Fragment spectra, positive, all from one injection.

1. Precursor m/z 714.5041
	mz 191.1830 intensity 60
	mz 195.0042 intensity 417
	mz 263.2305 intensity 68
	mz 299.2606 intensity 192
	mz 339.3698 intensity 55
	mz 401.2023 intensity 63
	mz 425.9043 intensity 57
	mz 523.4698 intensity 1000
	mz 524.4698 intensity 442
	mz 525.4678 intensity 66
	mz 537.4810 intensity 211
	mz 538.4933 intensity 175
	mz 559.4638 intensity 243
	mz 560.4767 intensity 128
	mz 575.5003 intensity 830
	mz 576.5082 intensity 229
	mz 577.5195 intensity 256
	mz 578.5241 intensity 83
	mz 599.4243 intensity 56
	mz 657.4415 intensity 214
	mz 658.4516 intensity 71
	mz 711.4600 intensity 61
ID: Probably PE 34:3, C39H72NO8P, as [M+H]+. This scan alone may not settle the call. Estimated probability 0.80. Eluted at 9.0 min.
Peak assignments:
- 599.4243: C37H60O4P+
- 577.5195: C37H69O4+
- 575.5003: C37H67O4+
- 560.4767: C36H64O4+•
- 525.4678: C36H61O2+
- 523.4698: C33H63O4+
- 299.2606: C21H33N+•
- 195.0042: C5H8O6P+

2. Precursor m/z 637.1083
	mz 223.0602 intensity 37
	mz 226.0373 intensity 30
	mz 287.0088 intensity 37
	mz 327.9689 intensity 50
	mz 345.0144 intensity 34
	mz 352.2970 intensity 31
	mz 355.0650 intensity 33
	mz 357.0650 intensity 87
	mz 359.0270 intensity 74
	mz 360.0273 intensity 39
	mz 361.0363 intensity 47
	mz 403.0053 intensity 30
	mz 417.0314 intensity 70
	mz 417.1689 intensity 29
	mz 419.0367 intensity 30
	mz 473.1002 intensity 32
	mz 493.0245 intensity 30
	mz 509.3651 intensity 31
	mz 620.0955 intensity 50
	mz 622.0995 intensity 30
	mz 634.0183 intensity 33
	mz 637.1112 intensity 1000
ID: Candidate ion formulas, none certain: C33H21N2O12+ 0.44. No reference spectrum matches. Eluted at 7.5 min.

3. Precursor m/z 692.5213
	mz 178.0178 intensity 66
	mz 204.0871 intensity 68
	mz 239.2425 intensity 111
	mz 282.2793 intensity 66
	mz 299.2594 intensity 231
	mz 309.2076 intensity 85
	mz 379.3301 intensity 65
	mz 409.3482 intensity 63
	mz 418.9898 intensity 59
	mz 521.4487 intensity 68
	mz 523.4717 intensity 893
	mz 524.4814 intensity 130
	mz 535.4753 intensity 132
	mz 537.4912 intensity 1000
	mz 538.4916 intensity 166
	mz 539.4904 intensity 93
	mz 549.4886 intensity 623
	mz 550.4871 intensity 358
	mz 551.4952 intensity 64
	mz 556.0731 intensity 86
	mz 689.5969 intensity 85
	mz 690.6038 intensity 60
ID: Tentative composition C37H75NO8P+. Estimated probability 0.90. Eluted at 8.8 min.
Peak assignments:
- 549.4886: C35H65O4+
- 524.4814: C36H62NO+
- 523.4717: C33H63O4+
- 299.2594: C21H33N+•
- 282.2793: C18H36NO+
- 204.0871: C8H14NO5+

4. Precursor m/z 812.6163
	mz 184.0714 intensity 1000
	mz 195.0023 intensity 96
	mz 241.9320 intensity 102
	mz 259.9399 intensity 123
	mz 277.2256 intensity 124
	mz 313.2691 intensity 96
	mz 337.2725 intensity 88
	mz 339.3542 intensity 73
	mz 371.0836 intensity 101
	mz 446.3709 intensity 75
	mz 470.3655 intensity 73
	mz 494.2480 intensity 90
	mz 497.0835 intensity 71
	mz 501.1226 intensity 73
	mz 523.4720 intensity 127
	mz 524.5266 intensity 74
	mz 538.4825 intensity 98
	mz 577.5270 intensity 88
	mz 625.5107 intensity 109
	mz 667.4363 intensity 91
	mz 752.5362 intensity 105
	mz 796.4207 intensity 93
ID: Tentative composition C46H87NO8P+. Eluted at 9.2 min.

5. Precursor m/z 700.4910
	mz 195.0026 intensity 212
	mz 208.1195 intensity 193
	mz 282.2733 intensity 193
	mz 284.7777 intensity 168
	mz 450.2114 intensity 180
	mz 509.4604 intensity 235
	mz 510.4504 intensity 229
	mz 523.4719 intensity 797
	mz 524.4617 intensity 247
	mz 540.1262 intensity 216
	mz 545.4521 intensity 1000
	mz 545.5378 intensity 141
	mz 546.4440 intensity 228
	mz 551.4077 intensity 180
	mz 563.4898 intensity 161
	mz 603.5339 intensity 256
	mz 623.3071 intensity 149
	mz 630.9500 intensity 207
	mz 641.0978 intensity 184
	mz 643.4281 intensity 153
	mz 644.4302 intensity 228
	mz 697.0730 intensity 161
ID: Tentative composition C38H71NO8P+. Eluted at 7.6 min.

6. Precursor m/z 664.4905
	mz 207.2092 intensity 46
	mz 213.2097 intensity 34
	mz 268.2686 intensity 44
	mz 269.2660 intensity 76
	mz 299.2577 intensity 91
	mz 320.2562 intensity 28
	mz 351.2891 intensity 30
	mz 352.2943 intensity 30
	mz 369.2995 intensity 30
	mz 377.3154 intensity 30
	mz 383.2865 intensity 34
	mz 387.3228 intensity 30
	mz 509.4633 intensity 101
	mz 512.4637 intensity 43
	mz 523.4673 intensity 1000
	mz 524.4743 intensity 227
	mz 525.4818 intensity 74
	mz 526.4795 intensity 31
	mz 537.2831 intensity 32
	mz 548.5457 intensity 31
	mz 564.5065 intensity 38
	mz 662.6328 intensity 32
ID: Tentative composition C35H71NO8P+. This scan alone may not settle the call. Eluted at 8.7 min.

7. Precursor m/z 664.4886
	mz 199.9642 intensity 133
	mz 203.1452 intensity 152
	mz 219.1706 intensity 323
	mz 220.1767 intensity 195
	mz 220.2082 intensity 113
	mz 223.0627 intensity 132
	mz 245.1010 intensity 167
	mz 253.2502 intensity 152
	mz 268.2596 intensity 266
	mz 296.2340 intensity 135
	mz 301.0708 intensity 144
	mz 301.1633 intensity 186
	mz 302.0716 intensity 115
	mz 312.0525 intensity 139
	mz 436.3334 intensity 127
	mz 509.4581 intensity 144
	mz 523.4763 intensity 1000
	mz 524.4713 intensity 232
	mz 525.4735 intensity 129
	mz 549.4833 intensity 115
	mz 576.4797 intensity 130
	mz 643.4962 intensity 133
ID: Tentative composition C35H71NO8P+. Eluted at 9.7 min.

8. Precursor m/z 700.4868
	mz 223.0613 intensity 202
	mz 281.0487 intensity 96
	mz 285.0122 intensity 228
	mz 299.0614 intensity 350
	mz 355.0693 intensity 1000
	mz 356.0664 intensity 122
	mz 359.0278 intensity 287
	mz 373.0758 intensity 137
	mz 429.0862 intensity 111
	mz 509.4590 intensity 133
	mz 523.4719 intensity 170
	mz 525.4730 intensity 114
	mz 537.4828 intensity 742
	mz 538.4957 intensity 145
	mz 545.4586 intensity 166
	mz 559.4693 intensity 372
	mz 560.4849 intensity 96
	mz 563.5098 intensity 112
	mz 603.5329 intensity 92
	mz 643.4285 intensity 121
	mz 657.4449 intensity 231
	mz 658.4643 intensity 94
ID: Tentative composition C36H72NNaO8P+. Class: Glycerophospholipids. Estimated probability 0.57. Eluted at 8.8 min.
Peak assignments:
- 657.4449: C34H67NaO8P+ (loss of C2H5N)
- 643.4285: C33H65NaO8P+ (loss of C3H7N)
- 559.4693: C34H64NaO4+
- 545.4586: C35H61O4+
- 537.4828: C32H66NaO4+
- 523.4719: C33H63O4+
- 509.4590: C35H59NO+•

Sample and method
Instrument: maXis
Sample metadata: method: C18 reversed phase, ESI, maXis Q-TOF; run type: blank
Study: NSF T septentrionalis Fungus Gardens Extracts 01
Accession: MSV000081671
